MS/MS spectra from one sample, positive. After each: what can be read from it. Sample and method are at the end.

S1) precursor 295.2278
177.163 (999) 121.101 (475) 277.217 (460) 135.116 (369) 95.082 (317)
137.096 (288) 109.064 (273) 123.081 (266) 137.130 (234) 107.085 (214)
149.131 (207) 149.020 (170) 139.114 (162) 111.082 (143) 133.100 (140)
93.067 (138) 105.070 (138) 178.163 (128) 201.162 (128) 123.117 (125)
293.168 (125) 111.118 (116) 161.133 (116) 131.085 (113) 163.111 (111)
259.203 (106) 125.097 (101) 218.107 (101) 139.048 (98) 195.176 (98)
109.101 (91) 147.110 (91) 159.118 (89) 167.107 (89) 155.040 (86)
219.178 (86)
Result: Best ion formula, uncertain: C18H31O3+. A better scan would help confirm this. RT = 279 s.
Annotated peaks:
105.070 = C8H9+
107.085 = C8H11+
109.064 = C7H9O+
109.101 = C8H13+
121.101 = C9H13+
123.081 = C8H11O+
123.117 = C9H15+
131.085 = C10H11+
133.100 = C10H13+
135.116 = C10H15+
137.096 = C9H13O+
149.131 = C11H17+
163.111 = C11H15O+
167.107 = C10H15O2+
177.163 = C13H21+
201.162 = C15H21+

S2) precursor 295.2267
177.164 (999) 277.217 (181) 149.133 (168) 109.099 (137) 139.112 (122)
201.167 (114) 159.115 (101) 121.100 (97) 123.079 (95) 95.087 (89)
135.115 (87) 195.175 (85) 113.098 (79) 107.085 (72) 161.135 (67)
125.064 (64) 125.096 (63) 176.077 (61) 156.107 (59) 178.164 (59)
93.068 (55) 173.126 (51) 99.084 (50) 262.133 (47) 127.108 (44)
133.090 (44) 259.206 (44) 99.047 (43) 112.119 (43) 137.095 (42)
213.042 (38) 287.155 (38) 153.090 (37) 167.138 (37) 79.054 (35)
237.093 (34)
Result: C18H31O3+; most likely C18H30O3 as [M+H]+. No structure assigned. RT = 280 s.
Annotated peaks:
107.085 = C8H11+
121.100 = C9H13+
125.096 = C8H13O+
137.095 = C9H13O+
139.112 = C9H15O+
177.164 = C13H21+

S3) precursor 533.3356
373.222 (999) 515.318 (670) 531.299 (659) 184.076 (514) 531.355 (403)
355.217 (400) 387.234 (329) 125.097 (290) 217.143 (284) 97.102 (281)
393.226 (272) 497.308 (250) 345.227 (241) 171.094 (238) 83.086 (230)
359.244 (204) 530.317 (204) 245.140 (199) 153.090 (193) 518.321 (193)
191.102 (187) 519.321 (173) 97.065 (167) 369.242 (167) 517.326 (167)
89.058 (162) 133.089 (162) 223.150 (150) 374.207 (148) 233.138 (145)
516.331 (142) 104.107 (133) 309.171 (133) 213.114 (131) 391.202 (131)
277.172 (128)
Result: By mass alone: 83.086 C6H11+. Formula: undetermined. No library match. RT = 281 s

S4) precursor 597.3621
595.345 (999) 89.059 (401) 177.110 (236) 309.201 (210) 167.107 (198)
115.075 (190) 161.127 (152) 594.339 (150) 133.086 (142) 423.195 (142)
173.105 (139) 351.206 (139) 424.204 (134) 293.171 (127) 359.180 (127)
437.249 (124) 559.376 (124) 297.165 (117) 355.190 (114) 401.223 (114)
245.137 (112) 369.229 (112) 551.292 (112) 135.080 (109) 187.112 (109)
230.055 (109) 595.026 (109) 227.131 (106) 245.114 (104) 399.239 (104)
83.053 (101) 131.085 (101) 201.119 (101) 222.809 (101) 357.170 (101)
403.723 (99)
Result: By mass alone: 167.107 C10H15O2+, 135.080 C9H11O+, 133.086 C6H13O3+, 131.085 C10H11+, 115.075 C6H11O2+, 89.059 C4H9O2+. Often a marker: 89.059 (polyethylene glycol unit); isomers are possible. Formula: undetermined. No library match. RT = 282 s

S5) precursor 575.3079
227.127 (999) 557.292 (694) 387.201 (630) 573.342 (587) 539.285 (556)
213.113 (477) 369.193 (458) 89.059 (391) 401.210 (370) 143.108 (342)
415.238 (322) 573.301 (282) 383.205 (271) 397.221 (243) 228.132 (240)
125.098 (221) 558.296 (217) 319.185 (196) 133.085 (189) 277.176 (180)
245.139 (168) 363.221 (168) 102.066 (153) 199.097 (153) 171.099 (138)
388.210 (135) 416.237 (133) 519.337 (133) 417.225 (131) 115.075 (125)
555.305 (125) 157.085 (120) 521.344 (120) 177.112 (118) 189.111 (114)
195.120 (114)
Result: Best ion formula, uncertain: C28H47O12+. A better scan would help confirm this. RT = 284 s

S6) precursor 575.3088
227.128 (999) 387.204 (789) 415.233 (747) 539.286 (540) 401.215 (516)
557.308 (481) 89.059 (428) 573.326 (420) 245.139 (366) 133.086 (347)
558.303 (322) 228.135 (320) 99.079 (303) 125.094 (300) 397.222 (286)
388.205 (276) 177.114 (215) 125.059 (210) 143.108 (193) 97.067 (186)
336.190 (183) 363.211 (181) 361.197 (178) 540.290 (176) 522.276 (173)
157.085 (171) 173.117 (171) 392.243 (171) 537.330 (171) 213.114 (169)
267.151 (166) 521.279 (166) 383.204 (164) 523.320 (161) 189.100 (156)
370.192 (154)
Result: Precursor loses 2 H2O to 539.286. By mass alone: 173.117 C9H17O3+, 157.085 C8H13O3+, 133.086 C6H13O3+. Often a marker: 133.086 (polyethylene glycol unit); isomers are possible. Formula: undetermined. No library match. RT = 284 s

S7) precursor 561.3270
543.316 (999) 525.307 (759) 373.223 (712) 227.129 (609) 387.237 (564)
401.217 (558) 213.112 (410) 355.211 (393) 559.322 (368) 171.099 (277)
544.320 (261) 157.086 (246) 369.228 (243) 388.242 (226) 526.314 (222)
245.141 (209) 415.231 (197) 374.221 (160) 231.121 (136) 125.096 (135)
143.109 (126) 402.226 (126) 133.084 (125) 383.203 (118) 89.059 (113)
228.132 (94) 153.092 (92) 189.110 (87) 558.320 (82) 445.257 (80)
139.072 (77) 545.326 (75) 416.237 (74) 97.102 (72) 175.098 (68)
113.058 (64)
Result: Best ion formula, uncertain: C28H49O11+. RT = 288 s

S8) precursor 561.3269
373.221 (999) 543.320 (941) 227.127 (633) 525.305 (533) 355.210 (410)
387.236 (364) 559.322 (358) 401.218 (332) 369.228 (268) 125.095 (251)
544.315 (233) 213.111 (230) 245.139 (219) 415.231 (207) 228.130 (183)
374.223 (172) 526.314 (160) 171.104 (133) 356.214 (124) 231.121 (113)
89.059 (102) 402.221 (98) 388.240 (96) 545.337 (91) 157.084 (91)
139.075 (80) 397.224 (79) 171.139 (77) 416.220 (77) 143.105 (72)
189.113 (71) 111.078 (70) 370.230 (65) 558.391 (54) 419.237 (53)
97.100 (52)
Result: Best ion formula, uncertain: C28H49O11+. RT = 289 s.
Annotated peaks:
89.059 = C4H9O2+
97.100 = C7H13+
139.075 = C8H11O2+
213.111 = C11H17O4+
227.127 = C12H19O4+
231.121 = C11H19O5+
355.210 = C19H31O6+
373.221 = C19H33O7+
387.236 = C20H35O7+
415.231 = C21H35O8+
525.305 = C28H45O9+
526.314 = C28H46O9+•

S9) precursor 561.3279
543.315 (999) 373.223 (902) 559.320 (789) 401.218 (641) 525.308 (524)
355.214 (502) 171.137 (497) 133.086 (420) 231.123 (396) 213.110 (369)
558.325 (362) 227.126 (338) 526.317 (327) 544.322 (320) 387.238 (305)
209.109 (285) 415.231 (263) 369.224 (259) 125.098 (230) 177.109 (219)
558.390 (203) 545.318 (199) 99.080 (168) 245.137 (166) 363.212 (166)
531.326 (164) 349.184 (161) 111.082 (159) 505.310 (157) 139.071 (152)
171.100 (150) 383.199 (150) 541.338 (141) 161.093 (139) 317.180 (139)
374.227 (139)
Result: Composition C28H49O11+; not identified further. A better scan would help confirm this. RT = 290 s

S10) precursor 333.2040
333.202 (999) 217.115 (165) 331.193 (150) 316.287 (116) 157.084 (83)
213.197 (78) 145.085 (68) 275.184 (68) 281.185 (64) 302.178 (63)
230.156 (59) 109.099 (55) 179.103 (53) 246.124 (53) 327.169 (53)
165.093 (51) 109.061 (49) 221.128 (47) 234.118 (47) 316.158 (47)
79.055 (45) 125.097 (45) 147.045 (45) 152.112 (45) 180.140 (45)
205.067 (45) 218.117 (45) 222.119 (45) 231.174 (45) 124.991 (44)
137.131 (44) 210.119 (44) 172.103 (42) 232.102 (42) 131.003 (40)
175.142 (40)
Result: Best ion formula, uncertain: C18H30NaO4+. A better scan would help confirm this. RT = 290 s

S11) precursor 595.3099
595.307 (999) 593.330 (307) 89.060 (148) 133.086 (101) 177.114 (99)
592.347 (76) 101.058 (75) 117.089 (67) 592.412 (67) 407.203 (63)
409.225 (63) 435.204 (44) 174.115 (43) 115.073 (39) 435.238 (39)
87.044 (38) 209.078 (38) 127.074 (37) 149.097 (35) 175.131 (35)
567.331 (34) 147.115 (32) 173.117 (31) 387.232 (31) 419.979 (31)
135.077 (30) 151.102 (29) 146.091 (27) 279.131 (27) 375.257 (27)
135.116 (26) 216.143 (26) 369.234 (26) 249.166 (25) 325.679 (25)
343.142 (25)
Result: Best ion formula, uncertain: C29H48NaO11+. This ion alone may not settle the call. RT = 290 s

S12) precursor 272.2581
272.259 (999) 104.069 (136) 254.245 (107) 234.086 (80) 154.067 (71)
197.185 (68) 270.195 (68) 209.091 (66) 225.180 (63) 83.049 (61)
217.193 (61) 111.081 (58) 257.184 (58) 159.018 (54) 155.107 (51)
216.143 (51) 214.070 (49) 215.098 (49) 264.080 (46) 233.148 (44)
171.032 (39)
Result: Best ion formula, uncertain: C16H34NO2+. RT = 291 s

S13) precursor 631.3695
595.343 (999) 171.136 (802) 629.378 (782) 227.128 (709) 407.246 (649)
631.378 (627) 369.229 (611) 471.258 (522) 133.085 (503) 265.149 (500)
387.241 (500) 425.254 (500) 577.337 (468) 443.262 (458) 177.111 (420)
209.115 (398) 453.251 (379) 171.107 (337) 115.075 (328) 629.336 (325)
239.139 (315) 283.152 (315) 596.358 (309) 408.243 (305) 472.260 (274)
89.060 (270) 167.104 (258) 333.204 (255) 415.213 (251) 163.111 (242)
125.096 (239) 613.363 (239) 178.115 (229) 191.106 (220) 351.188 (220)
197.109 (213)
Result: Precursor loses 3 H2O to 577.337. By mass alone: 163.111 C11H15O+, 125.096 C8H13O+, 115.075 C6H11O2+. Formula: undetermined. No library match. RT = 291 s

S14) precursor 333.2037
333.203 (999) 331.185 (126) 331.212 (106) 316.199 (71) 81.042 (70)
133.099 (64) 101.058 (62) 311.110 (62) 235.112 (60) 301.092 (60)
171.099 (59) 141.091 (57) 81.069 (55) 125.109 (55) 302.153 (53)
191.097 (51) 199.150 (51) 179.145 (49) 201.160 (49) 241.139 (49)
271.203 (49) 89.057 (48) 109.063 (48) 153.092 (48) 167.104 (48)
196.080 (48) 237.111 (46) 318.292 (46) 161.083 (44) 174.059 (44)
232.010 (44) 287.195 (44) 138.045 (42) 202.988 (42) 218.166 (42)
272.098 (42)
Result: Best ion formula, uncertain: C18H30NaO4+. A better scan would help confirm this. RT = 292 s

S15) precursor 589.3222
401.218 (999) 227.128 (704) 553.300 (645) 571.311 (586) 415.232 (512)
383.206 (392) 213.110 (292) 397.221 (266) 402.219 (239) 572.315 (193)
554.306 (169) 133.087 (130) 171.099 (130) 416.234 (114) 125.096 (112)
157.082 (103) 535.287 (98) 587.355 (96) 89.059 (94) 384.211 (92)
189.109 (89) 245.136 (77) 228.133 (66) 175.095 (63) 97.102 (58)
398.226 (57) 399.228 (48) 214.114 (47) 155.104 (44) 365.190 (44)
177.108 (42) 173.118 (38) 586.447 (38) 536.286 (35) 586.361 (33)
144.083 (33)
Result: Composition C29H49O12+; not identified further. A better scan would help confirm this. RT = 294 s
